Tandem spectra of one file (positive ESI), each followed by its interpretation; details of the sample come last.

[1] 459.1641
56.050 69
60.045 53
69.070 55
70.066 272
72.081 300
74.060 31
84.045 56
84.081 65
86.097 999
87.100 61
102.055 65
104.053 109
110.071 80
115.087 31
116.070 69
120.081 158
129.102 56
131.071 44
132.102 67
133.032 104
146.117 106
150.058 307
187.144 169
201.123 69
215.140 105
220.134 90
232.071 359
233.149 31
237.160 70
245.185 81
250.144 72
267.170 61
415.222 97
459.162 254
Small ions: 120.081 C8H10N+, 116.070 C5H10NO2+, 102.055 C4H8NO2+, 86.097 C5H12N+, 84.081 C5H10N+, 84.045 C4H6NO+, 72.081 C4H10N+, 70.066 C4H8N+, 69.070 C5H9+, 60.045 C2H6NO+, 56.050 C3H6N+. Formula: undetermined. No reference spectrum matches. RT = 2.8 min

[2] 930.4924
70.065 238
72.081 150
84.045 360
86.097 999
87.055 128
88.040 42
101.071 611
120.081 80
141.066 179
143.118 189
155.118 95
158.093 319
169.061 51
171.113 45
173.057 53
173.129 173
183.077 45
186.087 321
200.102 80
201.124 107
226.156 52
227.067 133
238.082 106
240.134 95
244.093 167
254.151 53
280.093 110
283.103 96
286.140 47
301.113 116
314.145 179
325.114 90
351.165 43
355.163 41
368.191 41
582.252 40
Small ions: 120.081 C8H10N+, 101.071 C4H9N2O+, 87.055 C3H7N2O+, 86.097 C5H12N+, 84.045 C4H6NO+, 72.081 C4H10N+, 70.065 C4H8N+. Formula: undetermined. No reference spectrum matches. RT = 2.8 min

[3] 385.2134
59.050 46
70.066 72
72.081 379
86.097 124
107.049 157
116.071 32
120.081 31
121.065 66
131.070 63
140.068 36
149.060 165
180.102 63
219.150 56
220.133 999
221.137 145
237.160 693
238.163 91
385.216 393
The ion is C22H29N2O4+. This scan alone may not settle the call. Confidence 0.94. RT = 2.9 min.
Fragment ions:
- 59.050: C3H7O+
- 70.066: C4H8N+
- 72.081: C4H10N+
- 86.097: C5H12N+
- 107.049: C7H7O+
- 121.065: C8H9O+
- 131.070: C6H11O3+
- 149.060: C9H9O2+
- 180.102: C10H14NO2+
- 219.150: C13H19N2O+
- 220.133: C13H18NO2+
- 237.160: C13H21N2O2+
- 385.216: C22H29N2O4+ (precursor)

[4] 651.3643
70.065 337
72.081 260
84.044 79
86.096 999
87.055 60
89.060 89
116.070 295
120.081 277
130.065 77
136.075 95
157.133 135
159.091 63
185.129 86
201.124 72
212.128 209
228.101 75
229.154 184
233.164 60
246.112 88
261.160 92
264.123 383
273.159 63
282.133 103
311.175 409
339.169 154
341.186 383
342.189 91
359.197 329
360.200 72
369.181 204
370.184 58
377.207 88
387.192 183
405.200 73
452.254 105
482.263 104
Ion formula probably C32H51N4O10+. Confidence 0.64. RT = 2.9 min.
Fragment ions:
- 70.065: C4H8N+
- 72.081: C4H10N+
- 84.044: C4H6NO+
- 86.096: C5H12N+
- 87.055: C3H7N2O+
- 89.060: C4H9O2+
- 116.070: C5H10NO2+
- 120.081: C8H10N+
- 130.065: C9H8N+
- 136.075: C8H10NO+
- 157.133: C8H17N2O+
- 159.091: C10H11N2+
- 185.129: C9H17N2O2+
- 201.124: C9H17N2O3+
- 212.128: C11H18NO3+
- 228.101: C14H14NO2+
- 229.154: C11H21N2O3+
- 233.164: C14H21N2O+
- 246.112: C14H16NO3+
- 261.160: C15H21N2O2+
- 264.123: C14H18NO4+
- 273.159: C16H21N2O2+
- 282.133: C14H20NO5+
- 311.175: C19H23N2O2+
- 339.169: C20H23N2O3+
- 341.186: C20H25N2O3+
- 359.197: C20H27N2O4+
- 369.181: C21H25N2O4+
- 377.207: C20H29N2O5+
- 387.192: C21H27N2O5+

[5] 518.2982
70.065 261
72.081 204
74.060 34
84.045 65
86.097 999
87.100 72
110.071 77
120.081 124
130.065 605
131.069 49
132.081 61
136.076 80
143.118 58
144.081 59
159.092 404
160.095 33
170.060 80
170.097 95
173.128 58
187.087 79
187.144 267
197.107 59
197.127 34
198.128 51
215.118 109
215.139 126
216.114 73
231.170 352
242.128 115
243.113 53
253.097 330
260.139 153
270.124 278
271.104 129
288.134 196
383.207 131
Small ions: 170.097 C12H12N+, 159.092 C10H11N2+, 144.081 C10H10N+, 132.081 C9H10N+, 130.065 C9H8N+, 120.081 C8H10N+, 86.097 C5H12N+, 84.045 C4H6NO+, 72.081 C4H10N+, 70.065 C4H8N+. Formula: undetermined. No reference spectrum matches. RT = 2.9 min

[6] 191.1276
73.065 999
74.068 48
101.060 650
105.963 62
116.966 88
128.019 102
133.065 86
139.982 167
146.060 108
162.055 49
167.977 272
Ion C9H19O4+, likely [M+H]+ of C9H18O4; structure open. Confidence 0.87. RT = 2.9 min.
Fragment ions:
- 73.065: C4H9O+
- 101.060: C5H9O2+ loss of C4H10O2
Structure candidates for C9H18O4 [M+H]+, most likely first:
- 0.24 1-(1-methoxypropan-2-yloxy)propan-2-yl acetate, COCC(C)OCC(C)OC(C)=O
- 0.76 none of these

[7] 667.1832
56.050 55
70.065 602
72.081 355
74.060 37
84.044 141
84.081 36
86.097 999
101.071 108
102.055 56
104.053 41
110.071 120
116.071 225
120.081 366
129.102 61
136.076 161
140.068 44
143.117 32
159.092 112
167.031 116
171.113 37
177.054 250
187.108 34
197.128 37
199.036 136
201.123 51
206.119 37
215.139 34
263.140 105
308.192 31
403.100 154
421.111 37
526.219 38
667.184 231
Small ions: 120.081 C8H10N+, 116.071 C5H10NO2+, 102.055 C4H8NO2+, 101.071 C4H9N2O+, 86.097 C5H12N+, 84.044 C4H6NO+, 72.081 C4H10N+, 70.065 C4H8N+, 56.050 C3H6N+. Formula: undetermined. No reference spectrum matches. RT = 2.9 min

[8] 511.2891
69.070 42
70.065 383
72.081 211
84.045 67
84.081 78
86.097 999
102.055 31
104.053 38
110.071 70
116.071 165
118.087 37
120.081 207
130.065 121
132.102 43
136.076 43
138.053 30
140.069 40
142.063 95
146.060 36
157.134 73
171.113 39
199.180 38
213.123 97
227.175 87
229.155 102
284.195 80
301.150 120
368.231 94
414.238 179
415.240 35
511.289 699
Ion formula probably C26H40N4NaO5+. Confidence 0.54. RT = 3.0 min.
Fragment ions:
- 69.070: C5H9+
- 70.065: C4H8N+
- 72.081: C4H10N+
- 84.045: C4H6NO+
- 84.081: C5H10N+
- 86.097: C5H12N+
- 110.071: C5H8N3+
- 116.071: C5H10NO2+
- 120.081: C8H10N+
- 130.065: C9H8N+
- 132.102: C6H14NO2+
- 136.076: C8H10NO+
- 140.069: C5H11NNaO2+
- 142.063: C8H9NNa+
- 157.134: C8H17N2O+
- 213.123: C10H17N2O3+
- 229.155: C11H21N2O3+
- 511.289: C26H40N4NaO5+ (precursor)

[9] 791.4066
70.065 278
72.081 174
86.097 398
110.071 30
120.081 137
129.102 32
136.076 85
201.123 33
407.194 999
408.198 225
Small ions: 120.081 C8H10N+, 86.097 C5H12N+, 72.081 C4H10N+, 70.065 C4H8N+. Formula: undetermined. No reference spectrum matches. RT = 3.0 min

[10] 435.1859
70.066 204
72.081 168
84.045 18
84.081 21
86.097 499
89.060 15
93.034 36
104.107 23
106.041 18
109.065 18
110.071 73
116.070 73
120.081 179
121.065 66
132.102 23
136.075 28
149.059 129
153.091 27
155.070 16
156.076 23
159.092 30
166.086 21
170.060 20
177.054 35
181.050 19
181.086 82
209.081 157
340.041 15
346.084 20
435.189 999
Ion C23H28N2NaO5+, likely [M+Na]+ of C23H28N2O5; structure open. This ion alone may not settle the call. Confidence 0.77. RT = 3.0 min.
Fragment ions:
- 70.066: C4H8N+
- 72.081: C4H10N+
- 84.081: C5H10N+
- 86.097: C5H12N+
- 93.034: C6H5O+
- 104.107: C5H14NO+
- 116.070: C5H10NO2+
- 120.081: C8H10N+
- 121.065: C8H9O+
- 132.102: C6H14NO2+
- 136.075: C8H10NO+
- 149.059: C9H9O2+
- 153.091: C9H13O2+
- 159.092: C10H11N2+
- 166.086: C9H12NO2+
- 170.060: C11H8NO+
- 177.054: C10H9O3+
- 181.086: C10H13O3+
- 209.081: C11H13O4+
- 435.189: C23H28N2NaO5+ (precursor)

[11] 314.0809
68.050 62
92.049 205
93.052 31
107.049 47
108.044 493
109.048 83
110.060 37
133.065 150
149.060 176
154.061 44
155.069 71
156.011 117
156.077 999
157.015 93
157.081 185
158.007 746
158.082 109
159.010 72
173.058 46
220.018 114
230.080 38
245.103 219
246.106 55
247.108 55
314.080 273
Small ions: 158.082 C7H12NO3+, 92.049 C6H6N+, 68.050 C4H6N+. Ranked ion formulas (unconfirmed): C12H16N3O5S+ 0.17. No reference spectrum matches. RT = 3.1 min

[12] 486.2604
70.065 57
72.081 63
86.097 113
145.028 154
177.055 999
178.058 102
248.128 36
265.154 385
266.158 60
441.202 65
Ion formula probably C26H36N3O6+. This ion alone may not settle the call. Confidence 0.57. RT = 3.1 min.
Fragment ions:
- 70.065: C4H8N+
- 72.081: C4H10N+
- 86.097: C5H12N+
- 145.028: C9H5O2+
- 177.055: C10H9O3+
- 265.154: C14H21N2O3+
- 441.202: C24H29N2O6+ loss of C2H7N

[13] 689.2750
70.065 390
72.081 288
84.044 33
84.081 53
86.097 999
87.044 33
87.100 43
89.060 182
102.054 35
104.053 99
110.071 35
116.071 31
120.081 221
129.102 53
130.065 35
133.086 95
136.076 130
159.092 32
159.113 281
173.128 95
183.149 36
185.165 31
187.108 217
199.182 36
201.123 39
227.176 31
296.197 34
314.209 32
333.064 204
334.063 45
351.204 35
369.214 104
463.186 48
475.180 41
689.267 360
Small ions: 120.081 C8H10N+, 89.060 C4H9O2+, 86.097 C5H12N+, 84.081 C5H10N+, 72.081 C4H10N+, 70.065 C4H8N+. Ranked ion formulas (unconfirmed): C30H45N2O16+ 0.09. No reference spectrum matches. RT = 3.1 min

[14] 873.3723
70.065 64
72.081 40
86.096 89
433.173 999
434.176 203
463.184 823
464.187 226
Small ions: 86.096 C5H12N+, 70.065 C4H8N+. Formula: undetermined. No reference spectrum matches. RT = 3.2 min

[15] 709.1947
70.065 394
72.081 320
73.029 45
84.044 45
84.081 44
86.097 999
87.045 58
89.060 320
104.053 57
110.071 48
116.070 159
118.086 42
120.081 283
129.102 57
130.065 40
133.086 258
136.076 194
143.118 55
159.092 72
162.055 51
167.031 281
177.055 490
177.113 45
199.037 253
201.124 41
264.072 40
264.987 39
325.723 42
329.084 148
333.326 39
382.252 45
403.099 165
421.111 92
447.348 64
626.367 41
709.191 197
Small ions: 120.081 C8H10N+, 116.070 C5H10NO2+, 89.060 C4H9O2+, 87.045 C4H7O2+, 86.097 C5H12N+, 72.081 C4H10N+, 70.065 C4H8N+. Formula: undetermined. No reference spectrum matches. RT = 3.2 min

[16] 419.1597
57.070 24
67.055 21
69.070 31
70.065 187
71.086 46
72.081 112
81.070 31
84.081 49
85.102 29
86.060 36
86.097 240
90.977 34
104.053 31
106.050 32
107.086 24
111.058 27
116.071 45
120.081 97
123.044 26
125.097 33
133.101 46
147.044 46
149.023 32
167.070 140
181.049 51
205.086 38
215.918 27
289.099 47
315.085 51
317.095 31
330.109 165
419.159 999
Small ions: 133.101 C10H13+, 125.097 C8H13O+, 120.081 C8H10N+, 116.071 C5H10NO2+, 107.086 C8H11+, 106.050 C3H8NO3+, 86.097 C5H12N+, 86.060 C4H8NO+, 85.102 C6H13+, 84.081 C5H10N+, 81.070 C6H9+, 72.081 C4H10N+, 71.086 C5H11+, 70.065 C4H8N+, 69.070 C5H9+, 67.055 C5H7+, 57.070 C4H9+. Formula: undetermined. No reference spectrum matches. RT = 3.3 min

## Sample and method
Sample origin: Mus musculus
MS platform: Q Exactive
Study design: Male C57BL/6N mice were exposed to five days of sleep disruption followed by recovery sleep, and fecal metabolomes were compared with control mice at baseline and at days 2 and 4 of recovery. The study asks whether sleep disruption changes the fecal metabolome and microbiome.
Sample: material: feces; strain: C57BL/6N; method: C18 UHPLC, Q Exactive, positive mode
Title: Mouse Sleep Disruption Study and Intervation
